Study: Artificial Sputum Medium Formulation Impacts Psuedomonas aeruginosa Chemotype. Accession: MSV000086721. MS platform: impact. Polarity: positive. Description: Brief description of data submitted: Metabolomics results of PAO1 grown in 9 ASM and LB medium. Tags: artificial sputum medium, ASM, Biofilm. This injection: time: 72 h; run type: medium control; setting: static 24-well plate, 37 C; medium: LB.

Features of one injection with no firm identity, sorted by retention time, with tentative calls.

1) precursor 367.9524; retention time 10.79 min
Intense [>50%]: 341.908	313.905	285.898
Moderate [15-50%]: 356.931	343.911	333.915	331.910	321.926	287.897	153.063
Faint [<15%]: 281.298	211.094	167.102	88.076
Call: Likely inorganic or metal-containing ion.

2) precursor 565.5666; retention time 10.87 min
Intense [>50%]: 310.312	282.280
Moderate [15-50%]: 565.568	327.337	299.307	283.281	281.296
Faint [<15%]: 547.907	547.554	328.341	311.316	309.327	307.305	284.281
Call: Composition C36H73N2O2+; not identified further. A better scan would help confirm this.

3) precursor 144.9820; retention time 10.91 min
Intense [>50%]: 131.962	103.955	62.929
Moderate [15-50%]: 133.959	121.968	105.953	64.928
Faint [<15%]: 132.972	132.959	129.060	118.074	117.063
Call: Likely inorganic or metal-containing ion.

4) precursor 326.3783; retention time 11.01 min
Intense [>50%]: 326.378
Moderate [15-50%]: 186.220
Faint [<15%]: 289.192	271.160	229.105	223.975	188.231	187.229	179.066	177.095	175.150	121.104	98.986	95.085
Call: Tentatively Didecyl-dimethylammonium, CCCCCCCCCC[N+](C)(C)CCCCCCCCCC or a related isomer (C22H48N, [M]+).

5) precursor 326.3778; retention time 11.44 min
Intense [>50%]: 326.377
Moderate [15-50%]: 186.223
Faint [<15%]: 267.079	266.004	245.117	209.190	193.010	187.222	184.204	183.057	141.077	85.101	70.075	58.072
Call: Composition C22H48N+; not identified further.

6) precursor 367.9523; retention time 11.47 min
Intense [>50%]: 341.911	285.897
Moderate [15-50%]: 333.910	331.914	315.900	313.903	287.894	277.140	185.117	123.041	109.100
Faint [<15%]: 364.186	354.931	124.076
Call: Likely inorganic or metal-containing ion. A better scan would help confirm this.

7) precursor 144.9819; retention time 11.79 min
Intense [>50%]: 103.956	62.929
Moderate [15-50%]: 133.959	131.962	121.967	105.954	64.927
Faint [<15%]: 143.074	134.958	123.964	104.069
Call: Likely inorganic or metal-containing ion.

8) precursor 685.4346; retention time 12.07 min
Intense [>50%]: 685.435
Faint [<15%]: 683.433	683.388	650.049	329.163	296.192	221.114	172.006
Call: Composition C42H63NaO4P+; not identified further. Another ion of the same compound would help confirm this.

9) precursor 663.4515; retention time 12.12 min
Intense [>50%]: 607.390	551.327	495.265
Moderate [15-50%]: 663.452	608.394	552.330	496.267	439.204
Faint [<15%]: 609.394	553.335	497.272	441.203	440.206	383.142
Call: Peaks explained: 607.390 C38H56O4P+, 551.327 C34H48O4P+, 495.265 C30H40O4P+, 439.204 C26H32O4P+. Likely Tris(2,4-di-tert-butylphenyl)phosphate, CC(C)(C)c1ccc(OP(=O)(Oc2ccc(C(C)(C)C)cc2C(C)(C)C)Oc2ccc(C(C)(C)C)cc2C(C)(C)C)c(C(C)(C)C)c1 (C42H63O4P, [M+H]+). Class: Organic phosphoric acids and derivatives.
Candidates for C42H63O4P [M+H]+, with the chance of each: Tris(2,4-di-tert-butylphenyl)phosphate, CC(C)(C)c1ccc(OP(=O)(Oc2ccc(C(C)(C)C)cc2C(C)(C)C)Oc2ccc(C(C)(C)C)cc2C(C)(C)C)c(C(C)(C)C)c1 84% | none of these 16%

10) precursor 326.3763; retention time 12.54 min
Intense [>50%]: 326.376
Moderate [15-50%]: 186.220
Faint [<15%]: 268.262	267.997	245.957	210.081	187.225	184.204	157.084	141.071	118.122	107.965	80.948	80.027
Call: Composition C22H48N+; not identified further. A better scan would help confirm this.

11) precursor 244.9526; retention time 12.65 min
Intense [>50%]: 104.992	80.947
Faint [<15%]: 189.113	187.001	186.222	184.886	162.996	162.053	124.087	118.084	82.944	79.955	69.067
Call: Likely inorganic or metal-containing ion.

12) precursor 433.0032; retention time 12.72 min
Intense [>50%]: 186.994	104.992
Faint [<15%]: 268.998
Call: Likely salt cluster ion: C10H15O10Na6+.

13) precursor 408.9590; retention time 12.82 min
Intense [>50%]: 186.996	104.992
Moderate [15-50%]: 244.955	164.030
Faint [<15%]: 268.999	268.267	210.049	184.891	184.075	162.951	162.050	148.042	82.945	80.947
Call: Likely salt cluster ion: C8H12O8ClNa6+.

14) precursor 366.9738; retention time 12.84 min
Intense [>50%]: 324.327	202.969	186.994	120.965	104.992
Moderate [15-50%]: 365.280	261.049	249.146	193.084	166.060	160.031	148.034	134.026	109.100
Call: Likely salt cluster ion: C6H12O10PNa4+. A better scan would help confirm this.

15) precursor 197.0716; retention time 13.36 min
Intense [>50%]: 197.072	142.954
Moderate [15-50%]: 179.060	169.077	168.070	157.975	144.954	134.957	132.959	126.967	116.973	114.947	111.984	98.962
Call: Likely inorganic or metal-containing ion.
